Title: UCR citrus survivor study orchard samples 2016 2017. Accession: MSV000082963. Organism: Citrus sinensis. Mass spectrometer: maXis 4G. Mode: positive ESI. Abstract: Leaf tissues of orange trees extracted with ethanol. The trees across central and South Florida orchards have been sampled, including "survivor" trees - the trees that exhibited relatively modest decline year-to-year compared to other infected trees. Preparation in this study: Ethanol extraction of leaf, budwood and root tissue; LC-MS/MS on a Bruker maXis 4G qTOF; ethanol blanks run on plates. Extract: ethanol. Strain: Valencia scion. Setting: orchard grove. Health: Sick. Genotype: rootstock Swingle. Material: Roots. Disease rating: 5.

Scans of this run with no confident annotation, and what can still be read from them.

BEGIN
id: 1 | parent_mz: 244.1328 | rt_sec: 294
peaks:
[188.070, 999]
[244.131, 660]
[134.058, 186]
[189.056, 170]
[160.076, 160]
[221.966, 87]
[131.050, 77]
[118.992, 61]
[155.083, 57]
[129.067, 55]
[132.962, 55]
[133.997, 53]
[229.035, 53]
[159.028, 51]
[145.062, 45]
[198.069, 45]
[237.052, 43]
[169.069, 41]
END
Tentative composition C15H18NO2+. A better scan would help confirm this. Estimated probability 0.80.

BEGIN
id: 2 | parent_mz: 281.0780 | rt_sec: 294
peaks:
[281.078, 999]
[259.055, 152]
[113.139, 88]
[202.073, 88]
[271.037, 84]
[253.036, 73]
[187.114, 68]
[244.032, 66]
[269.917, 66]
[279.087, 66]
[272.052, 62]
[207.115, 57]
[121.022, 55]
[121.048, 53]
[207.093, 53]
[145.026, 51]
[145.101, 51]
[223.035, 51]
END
Composition C15H14NaO4+; not identified further. Another ion of the same compound would help confirm this.

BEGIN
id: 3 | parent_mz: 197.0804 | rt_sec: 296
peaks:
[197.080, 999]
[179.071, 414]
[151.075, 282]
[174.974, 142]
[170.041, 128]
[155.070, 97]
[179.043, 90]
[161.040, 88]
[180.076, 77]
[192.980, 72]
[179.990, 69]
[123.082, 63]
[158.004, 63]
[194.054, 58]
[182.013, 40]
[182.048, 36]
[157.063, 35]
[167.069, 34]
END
Main product ions: 179.071 C10H11O3+, 167.069 C9H11O3+, 155.070 C8H11O3+, 151.075 C9H11O2+. Ion C10H13O4+, likely [M+H]+ of C10H12O4; structure open.

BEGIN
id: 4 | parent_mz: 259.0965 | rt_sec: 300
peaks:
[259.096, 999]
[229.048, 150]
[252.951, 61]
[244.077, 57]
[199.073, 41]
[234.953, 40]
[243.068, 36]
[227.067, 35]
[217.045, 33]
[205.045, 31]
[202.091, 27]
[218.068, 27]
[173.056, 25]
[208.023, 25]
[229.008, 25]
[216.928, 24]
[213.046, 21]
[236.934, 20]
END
Composition C15H15O4+; not identified further.

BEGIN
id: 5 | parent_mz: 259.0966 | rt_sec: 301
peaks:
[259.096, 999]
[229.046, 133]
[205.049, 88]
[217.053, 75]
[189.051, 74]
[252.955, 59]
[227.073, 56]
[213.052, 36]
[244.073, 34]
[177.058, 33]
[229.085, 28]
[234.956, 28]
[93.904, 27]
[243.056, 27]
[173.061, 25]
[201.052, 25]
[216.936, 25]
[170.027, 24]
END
Fragment formulas: 229.085 C14H13O3+, 205.049 C11H9O4+, 173.061 C11H9O2+. Composition C15H15O4+; not identified further.

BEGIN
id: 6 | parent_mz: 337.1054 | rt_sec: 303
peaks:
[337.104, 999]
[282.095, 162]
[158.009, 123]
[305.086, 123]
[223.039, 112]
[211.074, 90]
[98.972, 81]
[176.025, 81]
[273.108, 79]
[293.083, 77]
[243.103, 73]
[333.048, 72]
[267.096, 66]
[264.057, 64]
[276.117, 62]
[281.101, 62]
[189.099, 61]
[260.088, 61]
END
Tentative composition C18H18NaO5+. Another ion of the same compound would help confirm this.

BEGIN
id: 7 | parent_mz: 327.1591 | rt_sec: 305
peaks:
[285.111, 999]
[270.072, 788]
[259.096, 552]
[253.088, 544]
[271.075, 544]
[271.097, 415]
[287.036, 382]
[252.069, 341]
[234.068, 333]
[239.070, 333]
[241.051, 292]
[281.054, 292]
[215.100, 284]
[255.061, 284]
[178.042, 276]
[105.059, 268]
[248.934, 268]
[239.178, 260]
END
Precursor loses C3H6 to 285.111, C4H8 to 271.097, C5H8 to 259.096.

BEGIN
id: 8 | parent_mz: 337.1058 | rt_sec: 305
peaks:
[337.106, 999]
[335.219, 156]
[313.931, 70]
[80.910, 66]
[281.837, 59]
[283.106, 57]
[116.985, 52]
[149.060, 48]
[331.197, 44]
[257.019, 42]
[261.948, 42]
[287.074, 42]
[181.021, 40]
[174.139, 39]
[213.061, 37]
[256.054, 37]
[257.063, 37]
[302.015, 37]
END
Tentative composition C18H18NaO5+. Another ion of the same compound would help confirm this.

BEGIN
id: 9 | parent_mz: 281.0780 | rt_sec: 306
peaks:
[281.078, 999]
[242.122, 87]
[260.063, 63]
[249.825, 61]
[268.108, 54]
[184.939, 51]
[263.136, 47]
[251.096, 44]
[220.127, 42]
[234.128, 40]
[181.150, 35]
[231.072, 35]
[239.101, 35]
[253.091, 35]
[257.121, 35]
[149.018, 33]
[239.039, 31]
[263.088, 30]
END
Composition C15H14NaO4+; not identified further. Another ion of the same compound would help confirm this.

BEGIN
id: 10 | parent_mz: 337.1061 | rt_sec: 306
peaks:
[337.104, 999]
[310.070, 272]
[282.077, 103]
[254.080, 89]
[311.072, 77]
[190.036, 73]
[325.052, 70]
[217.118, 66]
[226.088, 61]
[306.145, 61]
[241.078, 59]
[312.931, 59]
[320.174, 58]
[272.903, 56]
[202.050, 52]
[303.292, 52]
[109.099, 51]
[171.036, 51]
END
Tentative composition C18H18NaO5+. Another ion of the same compound would help confirm this.

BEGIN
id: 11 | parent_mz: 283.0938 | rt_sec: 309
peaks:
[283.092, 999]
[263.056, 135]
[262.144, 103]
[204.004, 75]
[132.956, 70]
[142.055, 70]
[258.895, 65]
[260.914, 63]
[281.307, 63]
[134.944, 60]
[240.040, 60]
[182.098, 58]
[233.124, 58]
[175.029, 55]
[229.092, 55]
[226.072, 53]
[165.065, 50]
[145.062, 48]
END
Composition C15H16NaO4+; not identified further. Another ion of the same compound would help confirm this.

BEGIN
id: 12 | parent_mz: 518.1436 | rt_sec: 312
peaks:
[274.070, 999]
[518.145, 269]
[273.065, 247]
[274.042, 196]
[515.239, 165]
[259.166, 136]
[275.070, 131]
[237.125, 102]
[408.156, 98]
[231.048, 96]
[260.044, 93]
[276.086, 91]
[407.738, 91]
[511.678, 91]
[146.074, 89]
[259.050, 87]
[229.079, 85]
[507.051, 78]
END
Ion C28H24NO9+, likely [M+H]+ of C28H23NO9; structure open. A better scan would help confirm this. Estimated probability 0.91.
Structure candidates for C28H23NO9 [M+H]+, most likely first: COc1cc(O)c2c(=O)c3ccc(O)c(OC4c5c(ccc6ccc(=O)oc56)OC(C)(C)C4O)c3[nH]c2c1 23%; not listed 77%

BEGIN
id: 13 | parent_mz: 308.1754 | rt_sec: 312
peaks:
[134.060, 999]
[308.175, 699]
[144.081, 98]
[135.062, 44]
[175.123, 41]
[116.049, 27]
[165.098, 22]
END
Fragment formulas: 175.123 C11H15N2+, 144.081 C10H10N+, 134.060 C8H8NO+. Likely Evodiamide, CNc1ccccc1C(=O)N(C)CCc1c[nH]c2ccccc12 (C19H21N3O, [M+H]+). Estimated probability 0.74.
Structure candidates for C19H21N3O [M+H]+, most likely first: Evodiamide, CNc1ccccc1C(=O)N(C)CCc1c[nH]c2ccccc12 74%; not listed 26%

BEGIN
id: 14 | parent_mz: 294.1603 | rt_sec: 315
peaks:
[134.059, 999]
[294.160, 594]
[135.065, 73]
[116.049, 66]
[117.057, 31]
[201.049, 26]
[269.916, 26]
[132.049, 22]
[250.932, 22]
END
Ion C18H20N3O+, likely [M+H]+ of C18H19N3O; structure open. A better scan would help confirm this. Estimated probability 0.79.
Structure candidates for C18H19N3O [M+H]+, most likely first: N-[2-(1H-indol-3-yl)ethyl]-2-(methylamino)benzamide, CNc1ccccc1C(=O)NCCc1c[nH]c2ccccc12 14%; not listed 86%

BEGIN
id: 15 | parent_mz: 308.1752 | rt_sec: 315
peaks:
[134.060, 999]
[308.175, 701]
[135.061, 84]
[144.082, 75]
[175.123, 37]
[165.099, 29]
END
Fragments: 144.082 C10H10N+, 134.060 C8H8NO+. Likely Evodiamide, CNc1ccccc1C(=O)N(C)CCc1c[nH]c2ccccc12 (C19H21N3O, [M+H]+). Estimated probability 0.74.
Structure candidates for C19H21N3O [M+H]+, most likely first: Evodiamide, CNc1ccccc1C(=O)N(C)CCc1c[nH]c2ccccc12 74%; not listed 26%

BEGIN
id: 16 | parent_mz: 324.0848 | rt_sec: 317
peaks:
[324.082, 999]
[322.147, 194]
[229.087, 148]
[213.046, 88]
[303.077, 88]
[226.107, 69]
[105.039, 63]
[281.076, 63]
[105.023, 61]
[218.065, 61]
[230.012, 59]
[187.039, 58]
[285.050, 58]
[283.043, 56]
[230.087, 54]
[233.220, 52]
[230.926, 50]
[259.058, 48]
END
Composition C16H15NNaO5+; not identified further. Another ion of the same compound would help confirm this.

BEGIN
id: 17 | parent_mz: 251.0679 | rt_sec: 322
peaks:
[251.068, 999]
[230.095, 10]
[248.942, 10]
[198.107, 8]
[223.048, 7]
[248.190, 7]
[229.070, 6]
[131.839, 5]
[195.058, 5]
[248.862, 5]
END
Tentative composition C14H12NaO3+. A better scan would help confirm this.

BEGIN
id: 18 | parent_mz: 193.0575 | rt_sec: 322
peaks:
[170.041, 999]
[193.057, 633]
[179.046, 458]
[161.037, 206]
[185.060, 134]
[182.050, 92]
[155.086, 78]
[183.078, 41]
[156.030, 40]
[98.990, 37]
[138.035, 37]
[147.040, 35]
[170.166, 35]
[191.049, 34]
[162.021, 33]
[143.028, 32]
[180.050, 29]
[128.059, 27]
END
Probably not a sample metabolite as such: calcium adduct ion, CaC6H17O2S+. Estimated probability 0.65.

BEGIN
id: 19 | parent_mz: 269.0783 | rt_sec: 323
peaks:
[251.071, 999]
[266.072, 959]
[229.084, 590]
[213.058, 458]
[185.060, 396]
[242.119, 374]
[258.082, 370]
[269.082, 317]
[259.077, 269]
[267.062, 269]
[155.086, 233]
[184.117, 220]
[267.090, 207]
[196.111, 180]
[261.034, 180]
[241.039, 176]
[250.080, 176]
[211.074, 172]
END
Composition C14H14NaO4+; not identified further. A better scan would help confirm this. Much of the strong signal is not assigned to this ion.

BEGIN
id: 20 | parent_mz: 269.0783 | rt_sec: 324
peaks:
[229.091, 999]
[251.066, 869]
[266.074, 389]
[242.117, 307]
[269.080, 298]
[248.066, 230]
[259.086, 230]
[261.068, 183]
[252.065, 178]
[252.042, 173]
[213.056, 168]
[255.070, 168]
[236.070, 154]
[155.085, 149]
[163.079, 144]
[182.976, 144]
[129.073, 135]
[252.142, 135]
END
Tentative composition C14H14NaO4+. A better scan would help confirm this. Much of the strong signal is not assigned to this ion.

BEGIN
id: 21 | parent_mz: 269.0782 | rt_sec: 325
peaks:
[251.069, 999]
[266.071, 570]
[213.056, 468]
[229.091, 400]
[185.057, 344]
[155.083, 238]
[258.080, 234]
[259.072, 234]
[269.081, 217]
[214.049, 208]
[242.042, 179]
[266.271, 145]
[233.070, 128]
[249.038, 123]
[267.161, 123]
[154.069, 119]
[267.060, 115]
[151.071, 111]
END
Composition C14H14NaO4+; not identified further. A better scan would help confirm this. Much of the strong signal is not assigned to this ion.

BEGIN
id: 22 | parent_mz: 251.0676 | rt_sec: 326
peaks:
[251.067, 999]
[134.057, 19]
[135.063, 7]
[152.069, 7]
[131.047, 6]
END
Tentative composition C14H12NaO3+. A better scan would help confirm this.

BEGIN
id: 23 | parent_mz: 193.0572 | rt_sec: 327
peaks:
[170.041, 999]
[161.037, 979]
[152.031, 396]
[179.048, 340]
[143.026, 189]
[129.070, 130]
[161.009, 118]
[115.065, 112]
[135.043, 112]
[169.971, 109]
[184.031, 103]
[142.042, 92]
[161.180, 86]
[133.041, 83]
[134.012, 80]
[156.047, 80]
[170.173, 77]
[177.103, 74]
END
Probably not a sample metabolite as such: calcium adduct ion, CaC6H17O2S+. Estimated probability 0.60.

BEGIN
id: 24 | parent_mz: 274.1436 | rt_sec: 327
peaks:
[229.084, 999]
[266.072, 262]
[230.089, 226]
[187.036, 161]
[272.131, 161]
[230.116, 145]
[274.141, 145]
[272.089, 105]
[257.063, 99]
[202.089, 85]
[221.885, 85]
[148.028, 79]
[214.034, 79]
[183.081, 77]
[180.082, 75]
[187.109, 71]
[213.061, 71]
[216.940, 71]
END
Peaks explained: 230.116 C14H16NO2+, 229.084 C14H13O3+, 183.081 C13H11O+. Tentative composition C16H20NO3+. Estimated probability 0.57.

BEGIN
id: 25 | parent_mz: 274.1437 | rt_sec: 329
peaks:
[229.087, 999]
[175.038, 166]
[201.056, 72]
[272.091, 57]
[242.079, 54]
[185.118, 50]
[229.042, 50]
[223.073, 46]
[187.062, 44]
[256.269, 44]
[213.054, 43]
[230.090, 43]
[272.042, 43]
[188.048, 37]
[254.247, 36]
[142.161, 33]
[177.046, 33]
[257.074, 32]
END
Fragments: 229.087 C14H13O3+, 175.038 C10H7O3+. Tentative composition C16H20NO3+. Estimated probability 0.86.
